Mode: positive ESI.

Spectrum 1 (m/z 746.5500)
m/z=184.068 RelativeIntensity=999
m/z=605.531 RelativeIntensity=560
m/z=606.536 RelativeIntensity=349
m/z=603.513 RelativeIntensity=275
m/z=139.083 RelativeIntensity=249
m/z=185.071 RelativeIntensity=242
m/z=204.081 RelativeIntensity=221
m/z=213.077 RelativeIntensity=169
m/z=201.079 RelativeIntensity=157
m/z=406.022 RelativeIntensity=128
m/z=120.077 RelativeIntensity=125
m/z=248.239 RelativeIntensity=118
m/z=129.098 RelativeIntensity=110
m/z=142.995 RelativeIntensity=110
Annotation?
Tentative composition C44H77NO6P+. This scan alone may not settle the call. Elutes at 11.8 min.

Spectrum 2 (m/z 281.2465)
m/z=133.100 RelativeIntensity=999 annotation=C10H13+
m/z=147.116 RelativeIntensity=769 annotation=C11H15+
m/z=119.084 RelativeIntensity=599 annotation=C9H11+
m/z=105.070 RelativeIntensity=554 annotation=C8H9+
m/z=107.085 RelativeIntensity=544 annotation=C8H11+
m/z=149.132 RelativeIntensity=531 annotation=C11H17+
m/z=161.132 RelativeIntensity=519
m/z=149.023 RelativeIntensity=473
m/z=135.115 RelativeIntensity=457 annotation=C10H15+
m/z=121.100 RelativeIntensity=435 annotation=C9H13+
m/z=175.146 RelativeIntensity=365
m/z=109.102 RelativeIntensity=356 annotation=C8H13+
m/z=95.085 RelativeIntensity=348 annotation=C7H11+
m/z=245.224 RelativeIntensity=259 annotation=C18H29+ (2 H2O lost)
Which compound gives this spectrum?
The ion is C18H33O2+. This scan alone may not settle the call. Elutes at 10.9 min.

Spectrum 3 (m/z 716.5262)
m/z=575.503 RelativeIntensity=999 annotation=C37H67O4+
m/z=184.073 RelativeIntensity=930
m/z=264.268 RelativeIntensity=457 annotation=C18H34N+
m/z=576.509 RelativeIntensity=372
m/z=577.507 RelativeIntensity=212
m/z=109.102 RelativeIntensity=208 annotation=C8H13+
m/z=306.280 RelativeIntensity=208 annotation=C20H36NO+
m/z=265.272 RelativeIntensity=170
m/z=519.498 RelativeIntensity=159
m/z=538.545 RelativeIntensity=155
m/z=111.116 RelativeIntensity=147 annotation=C8H15+
m/z=576.591 RelativeIntensity=146
m/z=539.533 RelativeIntensity=130
m/z=313.280 RelativeIntensity=126
Identity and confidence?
Tentative composition C39H75NO8P+. Likely class: Glycerophospholipids. Elutes at 13.1 min.

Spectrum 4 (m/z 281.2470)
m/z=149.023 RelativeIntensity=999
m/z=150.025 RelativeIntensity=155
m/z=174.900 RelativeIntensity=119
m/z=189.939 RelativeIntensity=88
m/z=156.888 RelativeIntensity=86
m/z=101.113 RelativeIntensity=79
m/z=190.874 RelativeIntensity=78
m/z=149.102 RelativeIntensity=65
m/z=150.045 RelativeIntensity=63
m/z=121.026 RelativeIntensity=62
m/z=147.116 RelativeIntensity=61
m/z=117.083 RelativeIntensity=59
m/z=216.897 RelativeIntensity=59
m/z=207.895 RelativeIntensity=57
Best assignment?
Tentative composition C18H33O2+. Some main peaks are unassigned, so the spectrum may be mixed. Elutes at 9.8 min.

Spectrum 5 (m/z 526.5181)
m/z=282.277 RelativeIntensity=999 annotation=C18H36NO+
m/z=300.289 RelativeIntensity=927 annotation=C18H38NO2+
m/z=270.277 RelativeIntensity=618 annotation=C17H36NO+
m/z=283.280 RelativeIntensity=235
m/z=271.288 RelativeIntensity=227
m/z=301.293 RelativeIntensity=214
m/z=526.517 RelativeIntensity=191 annotation=precursor
m/z=510.515 RelativeIntensity=188
m/z=300.337 RelativeIntensity=149
m/z=252.268 RelativeIntensity=143 annotation=C17H34N+
m/z=96.090 RelativeIntensity=134
m/z=268.256 RelativeIntensity=130
m/z=327.015 RelativeIntensity=127
m/z=264.268 RelativeIntensity=118 annotation=C18H34N+
What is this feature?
Tentative composition C33H68NO3+. Elutes at 12.7 min.

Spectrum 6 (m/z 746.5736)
m/z=184.074 RelativeIntensity=999 annotation=C12H10NO+
m/z=605.554 RelativeIntensity=805
m/z=606.555 RelativeIntensity=433 annotation=C35H77NO4P+
m/z=607.558 RelativeIntensity=167
m/z=603.545 RelativeIntensity=139 annotation=C36H76O4P+
m/z=604.556 RelativeIntensity=139
m/z=605.631 RelativeIntensity=115
m/z=744.591 RelativeIntensity=114
m/z=308.289 RelativeIntensity=112
m/z=339.293 RelativeIntensity=111
m/z=598.541 RelativeIntensity=110
m/z=169.184 RelativeIntensity=108
m/z=678.372 RelativeIntensity=108
m/z=102.947 RelativeIntensity=107
What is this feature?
Tentative composition C41H81NO8P+. Likely class: Glycerophospholipids. Elutes at 12.3 min.

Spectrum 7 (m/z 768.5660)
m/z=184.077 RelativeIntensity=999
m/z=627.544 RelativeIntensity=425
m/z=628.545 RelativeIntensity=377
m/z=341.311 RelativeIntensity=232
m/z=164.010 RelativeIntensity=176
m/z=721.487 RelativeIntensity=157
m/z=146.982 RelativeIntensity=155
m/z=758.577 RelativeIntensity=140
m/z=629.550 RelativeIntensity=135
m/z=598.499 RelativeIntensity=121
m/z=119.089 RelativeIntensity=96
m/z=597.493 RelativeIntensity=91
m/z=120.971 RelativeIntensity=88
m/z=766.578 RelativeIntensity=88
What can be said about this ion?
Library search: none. No formula scored well. Losses from the precursor: C2H8NO4P to 627.544. Elutes at 13.6 min.

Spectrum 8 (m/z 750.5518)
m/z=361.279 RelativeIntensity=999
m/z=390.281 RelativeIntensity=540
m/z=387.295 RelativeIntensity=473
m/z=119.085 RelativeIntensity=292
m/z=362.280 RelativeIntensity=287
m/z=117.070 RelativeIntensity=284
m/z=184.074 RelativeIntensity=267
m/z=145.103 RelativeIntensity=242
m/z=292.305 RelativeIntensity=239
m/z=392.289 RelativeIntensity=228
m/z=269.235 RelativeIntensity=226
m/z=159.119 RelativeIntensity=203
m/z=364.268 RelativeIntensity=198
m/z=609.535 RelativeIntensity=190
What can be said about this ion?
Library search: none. No formula scored well. Losses from the precursor: C2H8NO4P to 609.535. Fragments with one fitting formula: 119.085 C9H11+, 117.070 C9H9+. Elutes at 13.4 min.

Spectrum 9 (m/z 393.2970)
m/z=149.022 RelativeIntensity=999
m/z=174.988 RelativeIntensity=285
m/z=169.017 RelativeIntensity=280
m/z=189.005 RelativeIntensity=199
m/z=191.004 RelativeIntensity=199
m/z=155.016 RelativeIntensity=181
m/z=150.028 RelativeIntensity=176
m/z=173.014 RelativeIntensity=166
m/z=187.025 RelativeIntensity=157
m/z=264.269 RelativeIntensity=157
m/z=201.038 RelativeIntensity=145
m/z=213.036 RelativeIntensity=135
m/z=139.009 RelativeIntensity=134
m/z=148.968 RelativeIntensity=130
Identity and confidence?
Tentative composition C22H42NaO4+. This scan alone may not settle the call. Some main peaks are unassigned, so the spectrum may be mixed. Elutes at 12.8 min.

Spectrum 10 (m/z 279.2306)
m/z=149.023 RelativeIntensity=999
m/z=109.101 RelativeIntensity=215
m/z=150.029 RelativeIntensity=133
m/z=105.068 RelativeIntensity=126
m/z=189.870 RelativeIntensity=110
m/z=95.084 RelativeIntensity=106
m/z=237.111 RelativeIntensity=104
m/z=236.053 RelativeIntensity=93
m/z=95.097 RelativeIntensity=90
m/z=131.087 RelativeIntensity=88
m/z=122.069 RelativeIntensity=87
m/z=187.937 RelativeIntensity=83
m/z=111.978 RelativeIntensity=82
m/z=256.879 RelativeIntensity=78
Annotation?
Tentative composition C18H31O2+. Some main peaks are unassigned, so the spectrum may be mixed. Elutes at 10.4 min.

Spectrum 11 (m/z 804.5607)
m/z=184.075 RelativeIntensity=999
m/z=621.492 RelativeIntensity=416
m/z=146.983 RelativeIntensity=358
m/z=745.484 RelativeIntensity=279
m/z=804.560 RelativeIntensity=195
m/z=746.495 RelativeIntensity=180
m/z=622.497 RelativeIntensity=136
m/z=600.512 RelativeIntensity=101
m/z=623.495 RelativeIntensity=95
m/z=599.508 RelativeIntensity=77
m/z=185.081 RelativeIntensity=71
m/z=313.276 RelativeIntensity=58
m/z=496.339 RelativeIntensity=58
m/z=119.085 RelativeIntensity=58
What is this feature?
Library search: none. No formula scored well. Losses from the precursor: C3H9N to 745.484. Fragments with one fitting formula: 119.085 C9H11+. Elutes at 13.4 min.

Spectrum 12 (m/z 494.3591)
m/z=322.346 RelativeIntensity=999 annotation=C22H44N+
m/z=340.356 RelativeIntensity=324 annotation=C22H46NO+
m/z=323.349 RelativeIntensity=203
m/z=494.359 RelativeIntensity=199 annotation=precursor
m/z=463.213 RelativeIntensity=189
m/z=420.320 RelativeIntensity=128 annotation=C22H47NO4P+ (C3H6O2 lost)
m/z=464.220 RelativeIntensity=108
m/z=155.009 RelativeIntensity=83 annotation=C3H8O5P+
m/z=476.349 RelativeIntensity=78 annotation=C25H51NO5P+ (H2O lost)
m/z=98.982 RelativeIntensity=75 annotation=H4O4P+
m/z=303.183 RelativeIntensity=72
m/z=285.174 RelativeIntensity=71
m/z=413.324 RelativeIntensity=67
m/z=341.359 RelativeIntensity=64
What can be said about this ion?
Likely the lipid LPE O-20:1 (C25H52NO6P, [M+H]+). Elutes at 10.3 min.

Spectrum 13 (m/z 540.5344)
m/z=300.288 RelativeIntensity=999 annotation=C18H38NO2+
m/z=282.278 RelativeIntensity=837 annotation=C18H36NO+
m/z=284.296 RelativeIntensity=412 annotation=C18H38NO+
m/z=540.531 RelativeIntensity=393 annotation=precursor
m/z=301.291 RelativeIntensity=376
m/z=270.281 RelativeIntensity=282
m/z=264.269 RelativeIntensity=274 annotation=C18H34N+
m/z=283.283 RelativeIntensity=243
m/z=253.272 RelativeIntensity=147
m/z=271.281 RelativeIntensity=141
m/z=252.267 RelativeIntensity=135 annotation=C17H34N+
m/z=497.274 RelativeIntensity=120
m/z=272.284 RelativeIntensity=101
m/z=342.052 RelativeIntensity=96
Identity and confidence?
Tentative composition C34H70NO3+. Elutes at 13.0 min.

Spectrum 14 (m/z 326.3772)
m/z=326.377 RelativeIntensity=999 annotation=precursor
m/z=186.221 RelativeIntensity=306 annotation=C12H28N+
m/z=187.223 RelativeIntensity=45
m/z=184.206 RelativeIntensity=43 annotation=C12H26N+
m/z=244.879 RelativeIntensity=30
m/z=217.883 RelativeIntensity=28
m/z=115.969 RelativeIntensity=21
m/z=172.911 RelativeIntensity=21
m/z=230.865 RelativeIntensity=21
m/z=141.900 RelativeIntensity=20
m/z=240.832 RelativeIntensity=19
m/z=204.998 RelativeIntensity=18
m/z=203.104 RelativeIntensity=18
m/z=137.898 RelativeIntensity=17
What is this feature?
[M]+ of C22H48N; a weak lead is Didecyl-dimethylammonium, CCCCCCCCCC[N+](C)(C)CCCCCCCCCC or something close to it. Likely class: Organonitrogen compounds. Elutes at 10.1 min.
Chance of each structure for C22H48N [M]+: Didecyl-dimethylammonium, CCCCCCCCCC[N+](C)(C)CCCCCCCCCC (58%); other (42%)

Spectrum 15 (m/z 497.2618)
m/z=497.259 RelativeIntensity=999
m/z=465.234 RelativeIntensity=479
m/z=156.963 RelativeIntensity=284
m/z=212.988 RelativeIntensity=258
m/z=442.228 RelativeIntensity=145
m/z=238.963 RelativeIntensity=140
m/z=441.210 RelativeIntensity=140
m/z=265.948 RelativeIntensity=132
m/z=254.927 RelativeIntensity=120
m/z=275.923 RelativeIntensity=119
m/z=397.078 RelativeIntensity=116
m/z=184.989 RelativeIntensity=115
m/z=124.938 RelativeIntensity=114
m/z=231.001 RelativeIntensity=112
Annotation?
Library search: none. No formula scored well. Losses from the precursor: CH4O to 465.234. Elutes at 11.2 min.

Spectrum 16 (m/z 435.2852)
m/z=169.026 RelativeIntensity=999 annotation=C4H10O5P+
m/z=113.000 RelativeIntensity=406 annotation=CH6O4P+
m/z=87.043 RelativeIntensity=104 annotation=C4H7O2+
m/z=196.014 RelativeIntensity=102
m/z=170.999 RelativeIntensity=99
m/z=154.016 RelativeIntensity=95
m/z=109.103 RelativeIntensity=87
m/z=151.145 RelativeIntensity=87
m/z=292.275 RelativeIntensity=87
m/z=299.152 RelativeIntensity=86
m/z=284.934 RelativeIntensity=85
m/z=211.076 RelativeIntensity=83
m/z=177.004 RelativeIntensity=82
m/z=189.006 RelativeIntensity=81
Which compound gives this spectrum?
C22H44O6P+; most likely C22H43O6P as [M+H]+. No structure assigned. This scan alone may not settle the call. Elutes at 10.8 min.
Chance of each structure for C22H43O6P [M+H]+: CCCCCCCCC=CCCCCCCC=COCC(O)COP(=O)(O)OC (in silico) (12%); other (88%)

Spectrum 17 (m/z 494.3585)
m/z=322.347 RelativeIntensity=999 annotation=C22H44N+
m/z=323.347 RelativeIntensity=499
m/z=340.357 RelativeIntensity=270 annotation=C22H46NO+
m/z=476.350 RelativeIntensity=266 annotation=C25H51NO5P+ (H2O lost)
m/z=184.072 RelativeIntensity=243 annotation=C5H15NO4P+
m/z=156.963 RelativeIntensity=238
m/z=98.985 RelativeIntensity=185 annotation=H4O4P+
m/z=420.325 RelativeIntensity=171 annotation=C22H47NO4P+ (C3H6O2 lost)
m/z=137.096 RelativeIntensity=147 annotation=C9H13O+
m/z=429.204 RelativeIntensity=145
m/z=324.359 RelativeIntensity=131 annotation=C22H46N+
m/z=179.012 RelativeIntensity=122
m/z=420.359 RelativeIntensity=121 annotation=C23H51NO3P+ (C2H2O3 lost)
m/z=435.147 RelativeIntensity=112
What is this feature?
Tentative composition C25H53NO6P+. Elutes at 10.3 min.

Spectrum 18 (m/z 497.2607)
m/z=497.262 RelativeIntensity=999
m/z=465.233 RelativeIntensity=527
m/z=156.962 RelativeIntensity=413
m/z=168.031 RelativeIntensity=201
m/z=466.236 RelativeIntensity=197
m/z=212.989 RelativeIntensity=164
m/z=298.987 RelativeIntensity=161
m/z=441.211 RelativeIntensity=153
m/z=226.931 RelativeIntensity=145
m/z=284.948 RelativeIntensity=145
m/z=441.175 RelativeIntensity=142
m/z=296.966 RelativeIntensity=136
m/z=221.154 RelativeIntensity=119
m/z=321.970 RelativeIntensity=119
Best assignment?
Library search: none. No formula scored well. Losses from the precursor: CH4O to 465.233. Elutes at 11.3 min.

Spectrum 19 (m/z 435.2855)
m/z=169.025 RelativeIntensity=999 annotation=C4H10O5P+
m/z=112.999 RelativeIntensity=884 annotation=CH6O4P+
m/z=170.032 RelativeIntensity=190
m/z=330.174 RelativeIntensity=182
m/z=95.088 RelativeIntensity=149
m/z=183.039 RelativeIntensity=149
m/z=304.248 RelativeIntensity=125
m/z=160.005 RelativeIntensity=122
m/z=208.918 RelativeIntensity=122
m/z=276.980 RelativeIntensity=119
m/z=166.028 RelativeIntensity=112
m/z=236.924 RelativeIntensity=110
m/z=125.989 RelativeIntensity=106
m/z=162.971 RelativeIntensity=103
Best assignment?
C22H44O6P+; most likely C22H43O6P as [M+H]+. No structure assigned. This scan alone may not settle the call. Elutes at 11.0 min.
Chance of each structure for C22H43O6P [M+H]+: CCCCCCCCC=CCCCCCCC=COCC(O)COP(=O)(O)OC (in silico) (12%); other (88%)

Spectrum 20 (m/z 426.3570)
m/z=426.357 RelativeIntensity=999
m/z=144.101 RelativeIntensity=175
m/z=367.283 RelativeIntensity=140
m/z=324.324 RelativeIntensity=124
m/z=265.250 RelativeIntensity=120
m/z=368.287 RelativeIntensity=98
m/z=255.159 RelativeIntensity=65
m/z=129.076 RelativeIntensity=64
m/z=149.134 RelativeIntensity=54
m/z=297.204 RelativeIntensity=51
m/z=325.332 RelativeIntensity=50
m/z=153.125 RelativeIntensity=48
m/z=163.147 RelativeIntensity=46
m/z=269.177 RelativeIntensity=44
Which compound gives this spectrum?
The ion is C25H48NO4+. Elutes at 9.4 min.

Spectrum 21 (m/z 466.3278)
m/z=294.313 RelativeIntensity=999 annotation=C20H40N+
m/z=463.301 RelativeIntensity=301
m/z=464.305 RelativeIntensity=269
m/z=312.323 RelativeIntensity=242 annotation=C20H42NO+
m/z=295.316 RelativeIntensity=207
m/z=466.324 RelativeIntensity=158 annotation=precursor
m/z=155.008 RelativeIntensity=109
m/z=448.310 RelativeIntensity=90
m/z=292.297 RelativeIntensity=75 annotation=C20H38N+
m/z=142.026 RelativeIntensity=69 annotation=C2H9NO4P+
m/z=184.074 RelativeIntensity=55
m/z=190.139 RelativeIntensity=51
m/z=109.102 RelativeIntensity=50 annotation=C8H13+
m/z=97.100 RelativeIntensity=47 annotation=C7H13+
What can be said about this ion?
Likely the lipid LPE O-18:1 (C23H48NO6P, [M+H]+). Elutes at 9.5 min.

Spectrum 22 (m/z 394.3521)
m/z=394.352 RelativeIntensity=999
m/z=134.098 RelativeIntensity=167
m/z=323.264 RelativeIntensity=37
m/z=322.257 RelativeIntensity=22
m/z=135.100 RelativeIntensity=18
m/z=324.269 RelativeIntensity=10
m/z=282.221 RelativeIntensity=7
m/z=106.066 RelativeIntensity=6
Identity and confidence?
Tentative composition C21H48NO5+. This spectrum alone may not be enough to confirm it. Elutes at 13.4 min.

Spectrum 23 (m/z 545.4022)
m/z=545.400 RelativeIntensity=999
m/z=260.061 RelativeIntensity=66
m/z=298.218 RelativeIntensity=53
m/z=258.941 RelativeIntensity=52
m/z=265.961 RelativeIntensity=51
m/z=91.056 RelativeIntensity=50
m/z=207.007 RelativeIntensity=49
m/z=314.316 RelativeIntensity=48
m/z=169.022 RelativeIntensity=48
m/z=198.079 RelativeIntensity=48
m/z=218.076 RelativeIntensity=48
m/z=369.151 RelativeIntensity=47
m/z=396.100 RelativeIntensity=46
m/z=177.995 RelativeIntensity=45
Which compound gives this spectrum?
Tentative composition C28H58NaO8+. Another ion of the same compound would help confirm this. Elutes at 10.5 min.

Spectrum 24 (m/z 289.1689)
m/z=198.114 RelativeIntensity=999
m/z=197.106 RelativeIntensity=287 annotation=C13H13N2+ (C7H8 lost)
m/z=180.080 RelativeIntensity=240 annotation=C13H10N+
m/z=183.103 RelativeIntensity=214
m/z=199.120 RelativeIntensity=144
m/z=106.065 RelativeIntensity=99 annotation=C7H8N+
m/z=289.168 RelativeIntensity=95 annotation=precursor
m/z=182.093 RelativeIntensity=73
m/z=133.067 RelativeIntensity=70
m/z=105.058 RelativeIntensity=54
m/z=158.093 RelativeIntensity=51
m/z=171.794 RelativeIntensity=51
m/z=181.083 RelativeIntensity=49
m/z=157.187 RelativeIntensity=45
Annotation?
[M+H]+ of C20H20N2; probably DTPD, Cc1ccccc1Nc1ccc(Nc2ccccc2C)cc1 or a near isomer. This scan alone may not settle the call. Elutes at 9.9 min.
Chance of each structure for C20H20N2 [M+H]+: DTPD, Cc1ccccc1Nc1ccc(Nc2ccccc2C)cc1 (42%); Cc1ccc(Nc2ccc(Nc3ccccc3C)cc2)cc1 (16%); other (42%)

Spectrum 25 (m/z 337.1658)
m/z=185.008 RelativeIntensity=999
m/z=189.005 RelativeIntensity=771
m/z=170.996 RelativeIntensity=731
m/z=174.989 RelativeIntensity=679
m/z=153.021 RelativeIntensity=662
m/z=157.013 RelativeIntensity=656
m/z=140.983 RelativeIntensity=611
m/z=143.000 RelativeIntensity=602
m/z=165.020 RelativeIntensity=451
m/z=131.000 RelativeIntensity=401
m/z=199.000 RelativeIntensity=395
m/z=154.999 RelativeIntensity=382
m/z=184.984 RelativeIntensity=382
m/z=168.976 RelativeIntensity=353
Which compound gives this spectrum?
Likely metal adduct ion. This scan alone may not settle the call. Elutes at 11.0 min.

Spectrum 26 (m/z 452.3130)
m/z=280.299 RelativeIntensity=999 annotation=C19H38N+
m/z=298.309 RelativeIntensity=396 annotation=C19H40NO+
m/z=281.299 RelativeIntensity=301
m/z=434.302 RelativeIntensity=256 annotation=C22H45NO5P+ (H2O lost)
m/z=452.314 RelativeIntensity=234 annotation=precursor
m/z=378.276 RelativeIntensity=205 annotation=C19H41NO4P+ (C3H6O2 lost)
m/z=299.309 RelativeIntensity=158
m/z=405.166 RelativeIntensity=141
m/z=190.030 RelativeIntensity=109
m/z=325.873 RelativeIntensity=105
m/z=136.841 RelativeIntensity=103
m/z=212.071 RelativeIntensity=100
m/z=350.742 RelativeIntensity=99
m/z=351.140 RelativeIntensity=98
Annotation?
Tentative composition C22H47NO6P+. Elutes at 9.1 min.

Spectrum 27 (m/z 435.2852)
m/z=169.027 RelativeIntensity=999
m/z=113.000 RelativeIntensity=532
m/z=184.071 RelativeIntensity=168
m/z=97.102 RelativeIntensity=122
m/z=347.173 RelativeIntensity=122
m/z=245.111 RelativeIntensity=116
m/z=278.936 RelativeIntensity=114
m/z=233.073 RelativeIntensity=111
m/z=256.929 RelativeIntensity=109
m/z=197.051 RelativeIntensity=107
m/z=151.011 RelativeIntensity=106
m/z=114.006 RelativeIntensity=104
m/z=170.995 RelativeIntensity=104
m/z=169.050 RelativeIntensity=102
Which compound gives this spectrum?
Tentative composition C22H44O6P+. This scan alone may not settle the call. Elutes at 10.7 min.

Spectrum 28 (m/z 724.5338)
m/z=361.276 RelativeIntensity=999
m/z=364.262 RelativeIntensity=311 annotation=C25H34NO+
m/z=203.179 RelativeIntensity=216 annotation=C15H23+
m/z=279.270 RelativeIntensity=192
m/z=362.278 RelativeIntensity=179
m/z=330.283 RelativeIntensity=178
m/z=133.104 RelativeIntensity=165
m/z=157.104 RelativeIntensity=162
m/z=586.543 RelativeIntensity=138
m/z=184.074 RelativeIntensity=126 annotation=C12H10NO+
m/z=438.303 RelativeIntensity=113 annotation=C21H44NO8+
m/z=107.083 RelativeIntensity=101
m/z=95.084 RelativeIntensity=100 annotation=C7H11+
m/z=171.115 RelativeIntensity=97 annotation=C13H15+
Which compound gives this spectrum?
Tentative composition C41H74NO9+. Elutes at 13.2 min.

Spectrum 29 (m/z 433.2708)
m/z=169.026 RelativeIntensity=999 annotation=C4H10O5P+
m/z=112.999 RelativeIntensity=948 annotation=CH6O4P+
m/z=124.998 RelativeIntensity=126 annotation=C2H6O4P+
m/z=418.214 RelativeIntensity=113
m/z=161.015 RelativeIntensity=94
m/z=95.087 RelativeIntensity=91
m/z=201.022 RelativeIntensity=91
m/z=359.162 RelativeIntensity=89
m/z=144.956 RelativeIntensity=88
m/z=237.102 RelativeIntensity=88
m/z=350.715 RelativeIntensity=83
m/z=65.082 RelativeIntensity=82
m/z=195.062 RelativeIntensity=82
m/z=181.012 RelativeIntensity=81
Best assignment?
Tentative composition C22H42O6P+. Elutes at 10.2 min.
Chance of each structure for C22H41O6P [M+H]+: CCCCCCCCC=CCCCCCCCC(=O)OCC1COP(=O)(OC)O1 (23%); other (77%)

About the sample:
Source: Homo sapiens
Acquired on: maXis
Preparation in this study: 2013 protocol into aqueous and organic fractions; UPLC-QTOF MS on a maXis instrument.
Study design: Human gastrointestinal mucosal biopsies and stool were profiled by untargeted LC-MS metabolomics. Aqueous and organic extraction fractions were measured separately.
Method: aqueous extract, maXis
Material: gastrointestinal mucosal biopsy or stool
Dataset: Human dataset
Accession: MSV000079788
